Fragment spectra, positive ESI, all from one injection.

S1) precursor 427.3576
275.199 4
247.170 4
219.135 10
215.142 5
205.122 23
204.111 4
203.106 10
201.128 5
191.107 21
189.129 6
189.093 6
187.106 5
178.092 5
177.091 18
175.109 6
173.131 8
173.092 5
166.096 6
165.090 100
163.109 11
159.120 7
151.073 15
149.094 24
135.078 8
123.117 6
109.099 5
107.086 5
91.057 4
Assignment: Best ion formula, uncertain: C29H47O2+. Another ion of the same compound would help confirm this. Elutes at 701 s.
Peak assignments: m/z 123.117 C9H15+; m/z 165.090 C10H13O2+; m/z 173.131 C13H17+; m/z 177.091 C11H13O2+; m/z 203.106 C13H15O2+; m/z 205.122 C13H17O2+; m/z 215.142 C15H19O+; m/z 275.199 C18H27O2+

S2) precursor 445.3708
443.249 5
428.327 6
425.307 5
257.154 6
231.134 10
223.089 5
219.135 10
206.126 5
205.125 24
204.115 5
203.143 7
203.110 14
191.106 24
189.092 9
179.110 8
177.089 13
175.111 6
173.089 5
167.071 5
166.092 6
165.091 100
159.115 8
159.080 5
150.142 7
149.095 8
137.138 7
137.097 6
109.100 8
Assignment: Formula candidates: C26H53O3S+, score 0.29. Elutes at 701 s.

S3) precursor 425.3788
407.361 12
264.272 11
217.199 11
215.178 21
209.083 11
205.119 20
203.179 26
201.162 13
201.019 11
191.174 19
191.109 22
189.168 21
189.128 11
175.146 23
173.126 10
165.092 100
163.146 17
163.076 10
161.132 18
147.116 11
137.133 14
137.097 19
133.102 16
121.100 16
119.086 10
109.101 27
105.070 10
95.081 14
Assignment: The ion is C30H49O+. Much of the strong signal is not assigned to this ion. Elutes at 719 s.

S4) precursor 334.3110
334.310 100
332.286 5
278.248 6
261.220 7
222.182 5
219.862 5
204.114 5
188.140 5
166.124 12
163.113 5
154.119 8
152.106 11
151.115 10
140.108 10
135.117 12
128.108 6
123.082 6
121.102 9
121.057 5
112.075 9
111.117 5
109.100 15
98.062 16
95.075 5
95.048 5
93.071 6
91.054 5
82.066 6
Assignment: Best ion formula, uncertain: C22H40NO+. Elutes at 733 s.

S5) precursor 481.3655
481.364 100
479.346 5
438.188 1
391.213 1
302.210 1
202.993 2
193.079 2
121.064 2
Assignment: Best ion formula, uncertain: C30H50NaO3+. Another ion of the same compound would help confirm this. Elutes at 738 s.

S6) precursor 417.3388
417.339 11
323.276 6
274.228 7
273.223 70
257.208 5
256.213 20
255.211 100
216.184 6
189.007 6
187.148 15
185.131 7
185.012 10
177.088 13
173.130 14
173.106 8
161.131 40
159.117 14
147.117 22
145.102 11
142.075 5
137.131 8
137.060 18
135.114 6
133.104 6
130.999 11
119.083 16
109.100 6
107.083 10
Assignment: By mass alone: 147.117 C11H15+, 109.100 C8H13+. Elutes at 740 s.

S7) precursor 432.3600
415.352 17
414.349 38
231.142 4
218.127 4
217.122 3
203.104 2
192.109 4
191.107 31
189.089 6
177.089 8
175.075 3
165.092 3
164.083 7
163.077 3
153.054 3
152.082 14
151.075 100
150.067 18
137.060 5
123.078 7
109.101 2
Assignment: Formula candidates: C24H51NO3P+, score 0.31. Precursor loses H2O to 414.349. Elutes at 750 s.

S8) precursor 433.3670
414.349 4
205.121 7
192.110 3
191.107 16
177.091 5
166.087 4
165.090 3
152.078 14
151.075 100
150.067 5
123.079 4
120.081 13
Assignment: Formula candidates: C28H49O3+, score 0.56. The first would be C28H48O3 as [M+H]+. Under C28H49O3+: fragment formulas: 205.121 C13H17O2+, 191.107 C12H15O2+, 177.091 C11H13O2+, 151.075 C9H11O2+. Elutes at 768 s.

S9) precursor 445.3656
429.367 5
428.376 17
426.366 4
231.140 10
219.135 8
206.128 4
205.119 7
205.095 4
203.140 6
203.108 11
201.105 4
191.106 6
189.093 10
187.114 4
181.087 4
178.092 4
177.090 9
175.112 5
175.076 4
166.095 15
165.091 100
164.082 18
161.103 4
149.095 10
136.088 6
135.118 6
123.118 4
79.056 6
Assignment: Best ion formula, uncertain: C29H49O3+. This scan alone may not settle the call. Elutes at 786 s.
Ranked candidates for C29H48O3 [M+H]+: Cc1c(C)c2c(c(C)c1O)CC(=O)C(C)(CCCC(C)CCCC(C)CCCC(C)C)O2 0.10; Cc1c(C)c2c(c(C)c1O)CCC(C)(CCCC(C)CCCC(C)CCCC1(C)CO1)O2 (in silico) 0.04; not listed 0.86
Peak assignments: m/z 149.095 C10H13O+; m/z 164.082 C10H12O2+•; m/z 165.091 C10H13O2+; m/z 175.076 C11H11O2+; m/z 177.090 C11H13O2+; m/z 191.106 C12H15O2+

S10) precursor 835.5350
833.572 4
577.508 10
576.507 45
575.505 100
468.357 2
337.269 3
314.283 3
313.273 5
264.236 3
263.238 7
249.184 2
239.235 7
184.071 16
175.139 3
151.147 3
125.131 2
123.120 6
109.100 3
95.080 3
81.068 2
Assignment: Best ion formula, uncertain: C43H80O13P+. This scan alone may not settle the call. Elutes at 791 s.

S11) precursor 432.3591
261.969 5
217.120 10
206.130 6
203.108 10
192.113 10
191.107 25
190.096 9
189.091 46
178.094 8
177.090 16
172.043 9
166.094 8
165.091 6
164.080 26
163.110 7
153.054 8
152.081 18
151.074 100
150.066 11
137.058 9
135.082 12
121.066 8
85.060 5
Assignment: By mass alone: 165.091 C10H13O2+, 153.054 C8H9O3+, 152.081 C7H10N3O+. Elutes at 816 s.

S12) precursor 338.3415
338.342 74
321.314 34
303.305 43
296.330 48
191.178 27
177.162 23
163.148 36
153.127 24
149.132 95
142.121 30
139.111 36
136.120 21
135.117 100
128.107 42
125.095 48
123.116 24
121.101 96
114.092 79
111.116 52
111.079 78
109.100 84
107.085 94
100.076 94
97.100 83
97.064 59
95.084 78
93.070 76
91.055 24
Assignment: C22H44NO+; most likely C22H43NO as [M+H]+. No structure assigned. Elutes at 836 s.
Peak assignments: m/z 91.055 C7H7+; m/z 93.070 C7H9+; m/z 97.064 C6H9O+; m/z 97.100 C7H13+; m/z 100.076 C5H10NO+; m/z 107.085 C8H11+; m/z 109.100 C8H13+; m/z 111.079 C7H11O+; m/z 111.116 C8H15+; m/z 114.092 C6H12NO+; m/z 121.101 C9H13+; m/z 123.116 C9H15+; m/z 125.095 C8H13O+; m/z 128.107 C7H14NO+; m/z 135.117 C10H15+; m/z 139.111 C9H15O+; m/z 149.132 C11H17+; m/z 153.127 C10H17O+; m/z 163.148 C12H19+; m/z 296.330 C20H42N+ (loss of C2H2O); m/z 321.314 C22H41O+ (loss of NH3); m/z 338.342 precursor

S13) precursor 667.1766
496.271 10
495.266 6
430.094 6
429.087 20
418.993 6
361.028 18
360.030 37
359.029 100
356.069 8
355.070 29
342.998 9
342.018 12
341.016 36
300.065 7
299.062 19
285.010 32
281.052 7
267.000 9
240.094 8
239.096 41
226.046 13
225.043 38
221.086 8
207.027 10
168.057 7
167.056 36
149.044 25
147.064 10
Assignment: Reads as siloxane background ion. Elutes at 885 s.

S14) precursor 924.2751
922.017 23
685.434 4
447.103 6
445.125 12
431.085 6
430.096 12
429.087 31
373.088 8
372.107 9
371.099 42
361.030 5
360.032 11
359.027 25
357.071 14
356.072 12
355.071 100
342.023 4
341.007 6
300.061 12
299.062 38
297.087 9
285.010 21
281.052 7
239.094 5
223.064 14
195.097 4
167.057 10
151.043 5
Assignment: Reads as siloxane background ion. Elutes at 888 s.

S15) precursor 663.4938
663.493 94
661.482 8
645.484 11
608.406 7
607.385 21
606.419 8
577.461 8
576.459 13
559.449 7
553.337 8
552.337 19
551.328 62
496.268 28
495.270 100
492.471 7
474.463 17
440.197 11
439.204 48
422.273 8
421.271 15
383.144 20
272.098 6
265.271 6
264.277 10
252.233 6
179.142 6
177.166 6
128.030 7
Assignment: Best ion formula, uncertain: C36H68N2NaO7+. This scan alone may not settle the call. Much of the strong signal is not assigned to this ion. Elutes at 890 s.

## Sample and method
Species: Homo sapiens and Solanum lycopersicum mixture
Mass spectrometer: maXis
Preparation in this study: Extraction in 70/30 MeOH/water, Oasis HLB SPE, resuspension with amitriptyline internal standard. UHPLC on Kinetex C18 or C18 polar columns, Maxis II qTOF, positive mode, triplicate injections.
Serum percent: 0
Extract: 70/30 methanol/water, SPE Oasis HLB
Material: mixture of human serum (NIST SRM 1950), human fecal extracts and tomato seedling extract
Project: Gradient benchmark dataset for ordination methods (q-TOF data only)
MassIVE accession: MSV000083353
